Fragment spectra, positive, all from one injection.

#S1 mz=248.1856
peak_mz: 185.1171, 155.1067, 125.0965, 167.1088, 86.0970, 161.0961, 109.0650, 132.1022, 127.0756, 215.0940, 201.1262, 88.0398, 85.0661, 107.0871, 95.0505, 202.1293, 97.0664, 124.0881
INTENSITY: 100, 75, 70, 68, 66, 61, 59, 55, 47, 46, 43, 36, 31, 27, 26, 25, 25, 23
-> Best ion formula, uncertain: C12H26NO4+. tR 0.7 min.

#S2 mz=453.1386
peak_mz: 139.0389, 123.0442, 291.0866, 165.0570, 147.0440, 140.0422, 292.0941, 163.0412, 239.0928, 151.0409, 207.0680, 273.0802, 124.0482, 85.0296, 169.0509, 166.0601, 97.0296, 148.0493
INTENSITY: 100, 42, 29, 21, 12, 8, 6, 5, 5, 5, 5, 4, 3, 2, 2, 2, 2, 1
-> Tentatively Catechin 7-O-glucopyranoside, OCC1OC(Oc2cc(O)c3c(c2)OC(c2ccc(O)c(O)c2)C(O)C3)C(O)C(O)C1O or a related isomer (C21H24O11, [M+H]+). Class: Flavonoids. Estimated probability 0.50. tR 0.7 min.
Chance of each structure for C21H24O11 [M+H]+: 50% Catechin 7-O-glucopyranoside, OCC1OC(Oc2cc(O)c3c(c2)OC(c2ccc(O)c(O)c2)C(O)C3)C(O)C(O)C1O; 17% Catechin-5-O-glucoside, OCC1OC(Oc2cc(O)cc3c2CC(O)C(c2ccc(O)c(O)c2)O3)C(O)C(O)C1O; 7% Catechin 4'-O-glucopyranoside, OCC1OC(Oc2ccc(C3Oc4cc(O)cc(O)c4CC3O)cc2O)C(O)C(O)C1O; 5% Catechin 3'-glucoside, OCC1OC(Oc2cc(C3Oc4cc(O)cc(O)c4CC3O)ccc2O)C(O)C(O)C1O; 21% not listed
Annotated peaks: m/z 291.0866 C15H15O6+; m/z 147.0440 C9H7O2+; m/z 139.0389 C7H7O3+; m/z 123.0442 C7H7O2+

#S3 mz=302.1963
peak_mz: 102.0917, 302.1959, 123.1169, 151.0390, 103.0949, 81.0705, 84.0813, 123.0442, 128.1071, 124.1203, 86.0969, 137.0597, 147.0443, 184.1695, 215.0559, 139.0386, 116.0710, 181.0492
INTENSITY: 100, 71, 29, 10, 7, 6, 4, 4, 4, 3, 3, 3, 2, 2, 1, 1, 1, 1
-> [M+H]+ of C15H27NO5; best candidate, uncertain: CC1(C)CC(OC(=O)CCC(=O)O)CC(C)(C)N1CCO. Estimated probability 0.65. tR 0.8 min.
Chance of each structure for C15H27NO5 [M+H]+: 65% CC1(C)CC(OC(=O)CCC(=O)O)CC(C)(C)N1CCO; 5% CC1(C)CC(O)CC(C)(C)N1CCOC(=O)CCC(=O)O; 4% CCON1C(C)(C)CC(OC(=O)CCC(=O)O)CC1(C)C; 3% CC(O)N1C(C)(C)CC(OC(=O)CCC(=O)O)CC1(C)C; 23% not listed
Annotated peaks: m/z 302.1959 C15H28NO5+ (precursor); m/z 151.0390 C8H7O3+; m/z 123.1169 C9H15+; m/z 123.0442 C7H7O2+; m/z 102.0917 C5H12NO+; m/z 84.0813 C5H10N+; m/z 81.0705 C6H9+

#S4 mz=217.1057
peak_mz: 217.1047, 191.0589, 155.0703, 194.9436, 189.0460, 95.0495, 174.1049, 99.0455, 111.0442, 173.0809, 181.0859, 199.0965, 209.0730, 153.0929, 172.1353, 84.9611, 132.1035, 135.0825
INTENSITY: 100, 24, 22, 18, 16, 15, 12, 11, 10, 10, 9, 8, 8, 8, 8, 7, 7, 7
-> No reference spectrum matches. Formula: undetermined. Losses from the precursor: H2O to 199.0965, 2 H2O to 181.0859. Fragments with one fitting formula: 155.0703 C8H11O3+, 111.0442 C6H7O2+, 95.0495 C6H7O+. tR 0.8 min.

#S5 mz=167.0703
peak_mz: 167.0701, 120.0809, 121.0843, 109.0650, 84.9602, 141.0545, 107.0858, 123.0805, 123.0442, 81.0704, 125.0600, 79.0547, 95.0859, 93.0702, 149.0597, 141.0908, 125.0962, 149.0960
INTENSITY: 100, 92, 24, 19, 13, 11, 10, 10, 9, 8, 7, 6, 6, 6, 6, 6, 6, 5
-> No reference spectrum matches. Formula: undetermined. Fragments with one fitting formula: 141.0545 C7H9O3+, 125.0600 C7H9O2+, 123.0442 C7H7O2+, 109.0650 C7H9O+, 107.0858 C8H11+, 95.0859 C7H11+, 93.0702 C7H9+, 81.0704 C6H9+, 79.0547 C6H7+. tR 0.8 min.

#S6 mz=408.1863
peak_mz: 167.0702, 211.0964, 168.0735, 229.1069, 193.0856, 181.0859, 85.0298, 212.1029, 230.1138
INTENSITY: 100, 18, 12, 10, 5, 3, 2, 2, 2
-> Tentatively COc1cc(CC(O)CO)cc(OC)c1OC1OC(CO)C(O)C(O)C1O or a related isomer (C17H26O10, [M+NH4]+). Estimated probability 0.53. tR 0.8 min.
Chance of each structure for C17H26O10 [M+NH4]+: 53% COc1cc(CC(O)CO)cc(OC)c1OC1OC(CO)C(O)C(O)C1O; 10% Todatriol glucoside, COc1cc(CC(O)COC2OC(CO)C(O)C(O)C2O)cc(O)c1OC; 6% COc1cc(CC(O)COC2OC(CO)C(O)C(O)C2O)cc(OC)c1O; 31% not listed
Annotated peaks: m/z 229.1069 C11H17O5+; m/z 211.0964 C11H15O4+; m/z 193.0856 C11H13O3+; m/z 167.0702 C9H11O3+

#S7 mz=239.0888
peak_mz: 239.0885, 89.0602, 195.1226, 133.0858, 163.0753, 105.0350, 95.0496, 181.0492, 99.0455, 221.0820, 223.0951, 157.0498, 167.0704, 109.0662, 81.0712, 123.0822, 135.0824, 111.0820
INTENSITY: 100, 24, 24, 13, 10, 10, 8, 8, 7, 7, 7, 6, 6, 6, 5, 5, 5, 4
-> The ion is C10H16NaO5+. This scan alone may not settle the call. tR 0.8 min.

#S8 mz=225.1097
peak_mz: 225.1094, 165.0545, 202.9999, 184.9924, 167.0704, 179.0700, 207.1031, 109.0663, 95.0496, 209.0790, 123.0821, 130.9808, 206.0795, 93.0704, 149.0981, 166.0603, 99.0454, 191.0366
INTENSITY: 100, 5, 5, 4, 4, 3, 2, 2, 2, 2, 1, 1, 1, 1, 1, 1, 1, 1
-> Best ion formula, uncertain: C10H18NaO4+. This scan alone may not settle the call. tR 0.8 min.

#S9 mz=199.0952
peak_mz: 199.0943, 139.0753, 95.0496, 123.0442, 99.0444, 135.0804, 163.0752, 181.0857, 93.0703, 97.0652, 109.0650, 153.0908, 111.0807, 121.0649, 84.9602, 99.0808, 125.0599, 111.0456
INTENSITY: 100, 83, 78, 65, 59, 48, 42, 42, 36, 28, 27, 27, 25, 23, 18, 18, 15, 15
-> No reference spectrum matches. Formula: undetermined. Losses from the precursor: H2O to 181.0857, 2 H2O to 163.0752, CH2O2 to 153.0908, C2H4O2 to 139.0753. Fragments with one fitting formula: 125.0599 C7H9O2+, 123.0442 C7H7O2+, 121.0649 C8H9O+, 111.0807 C7H11O+, 109.0650 C7H9O+, 99.0808 C6H11O+, 99.0444 C5H7O2+, 97.0652 C6H9O+, 95.0496 C6H7O+, 93.0703 C7H9+. tR 0.8 min.

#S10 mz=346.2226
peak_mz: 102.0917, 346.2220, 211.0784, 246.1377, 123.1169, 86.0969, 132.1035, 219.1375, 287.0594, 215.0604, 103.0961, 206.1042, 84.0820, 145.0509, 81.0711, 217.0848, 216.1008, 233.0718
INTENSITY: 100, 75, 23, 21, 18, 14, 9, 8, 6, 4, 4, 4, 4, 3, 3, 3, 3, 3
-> Ion C17H32NO6+, likely [M+H]+ of C17H31NO6; structure open. This scan alone may not settle the call. Estimated probability 0.91. tR 0.8 min.
Chance of each structure for C17H31NO6 [M+H]+: 15% CC1(C)CC(O)CC(C)(C)N1CCOC(=O)CCC(=O)OCCO (in silico); 4% COC(=O)CC(OCCN1C(C)(C)CC(O)CC1(C)C)C(=O)OC; 81% not listed
Annotated peaks: m/z 346.2220 C17H32NO6+ (precursor); m/z 219.1375 C14H19O2+; m/z 123.1169 C9H15+; m/z 102.0917 C5H12NO+; m/z 86.0969 C5H12N+

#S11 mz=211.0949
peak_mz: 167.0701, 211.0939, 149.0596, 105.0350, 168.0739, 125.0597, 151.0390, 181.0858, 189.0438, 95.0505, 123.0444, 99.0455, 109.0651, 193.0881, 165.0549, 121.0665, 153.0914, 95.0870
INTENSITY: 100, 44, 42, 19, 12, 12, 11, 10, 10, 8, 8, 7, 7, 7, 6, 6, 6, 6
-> Best ion formula, uncertain: C9H16NaO4+. This scan alone may not settle the call. tR 0.8 min.

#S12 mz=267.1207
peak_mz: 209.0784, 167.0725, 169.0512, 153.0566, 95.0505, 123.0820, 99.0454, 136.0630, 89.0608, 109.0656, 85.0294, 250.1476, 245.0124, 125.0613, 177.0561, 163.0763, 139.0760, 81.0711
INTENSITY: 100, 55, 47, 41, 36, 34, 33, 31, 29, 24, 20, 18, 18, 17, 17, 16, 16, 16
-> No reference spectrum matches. Formula: undetermined. Fragments with one fitting formula: 139.0760 C8H11O2+, 109.0656 C7H9O+. tR 0.8 min.

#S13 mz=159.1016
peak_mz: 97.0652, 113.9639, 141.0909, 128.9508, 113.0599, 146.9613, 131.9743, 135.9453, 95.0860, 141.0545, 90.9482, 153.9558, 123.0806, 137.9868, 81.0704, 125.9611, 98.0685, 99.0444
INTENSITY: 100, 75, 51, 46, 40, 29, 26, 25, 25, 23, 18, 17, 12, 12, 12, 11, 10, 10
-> Ion C8H15O3+, likely [M+H]+ of C8H14O3; structure open. Much of the strong signal is not assigned to this ion. tR 0.8 min.

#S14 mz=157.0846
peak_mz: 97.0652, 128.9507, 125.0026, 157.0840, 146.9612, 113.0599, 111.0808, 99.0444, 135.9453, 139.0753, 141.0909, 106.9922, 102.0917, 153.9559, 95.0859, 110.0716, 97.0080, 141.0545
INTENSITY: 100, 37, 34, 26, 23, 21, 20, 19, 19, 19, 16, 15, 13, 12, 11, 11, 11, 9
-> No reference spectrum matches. Formula: undetermined. Losses from the precursor: H2O to 139.0753. Fragments with one fitting formula: 141.0909 C8H13O2+, 141.0545 C7H9O3+, 113.0599 C6H9O2+, 111.0808 C7H11O+, 110.0716 C5H8N3+, 99.0444 C5H7O2+, 97.0652 C6H9O+, 95.0859 C7H11+. tR 0.8 min.

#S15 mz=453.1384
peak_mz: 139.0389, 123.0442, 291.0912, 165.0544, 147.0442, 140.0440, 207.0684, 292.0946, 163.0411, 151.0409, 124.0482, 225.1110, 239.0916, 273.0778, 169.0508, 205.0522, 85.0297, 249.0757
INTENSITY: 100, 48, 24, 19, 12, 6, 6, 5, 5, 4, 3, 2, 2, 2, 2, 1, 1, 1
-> Tentatively Catechin 7-O-glucopyranoside, OCC1OC(Oc2cc(O)c3c(c2)OC(c2ccc(O)c(O)c2)C(O)C3)C(O)C(O)C1O or a related isomer (C21H24O11, [M+H]+). Class: Flavonoids. Estimated probability 0.50. tR 0.8 min.
Chance of each structure for C21H24O11 [M+H]+: 50% Catechin 7-O-glucopyranoside, OCC1OC(Oc2cc(O)c3c(c2)OC(c2ccc(O)c(O)c2)C(O)C3)C(O)C(O)C1O; 17% Catechin-5-O-glucoside, OCC1OC(Oc2cc(O)cc3c2CC(O)C(c2ccc(O)c(O)c2)O3)C(O)C(O)C1O; 7% Catechin 4'-O-glucopyranoside, OCC1OC(Oc2ccc(C3Oc4cc(O)cc(O)c4CC3O)cc2O)C(O)C(O)C1O; 5% Catechin 3'-glucoside, OCC1OC(Oc2cc(C3Oc4cc(O)cc(O)c4CC3O)ccc2O)C(O)C(O)C1O; 21% not listed
Annotated peaks: m/z 165.0544 C9H9O3+; m/z 147.0442 C9H7O2+; m/z 139.0389 C7H7O3+; m/z 123.0442 C7H7O2+

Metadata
Listed for the study as a whole: Homo sapiens, environmental samples
Mass spectrometer: Orbitrap (Q-Exactive)
Preparation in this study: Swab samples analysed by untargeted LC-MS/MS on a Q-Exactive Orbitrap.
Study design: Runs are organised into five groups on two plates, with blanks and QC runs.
Sample metadata: material: swab
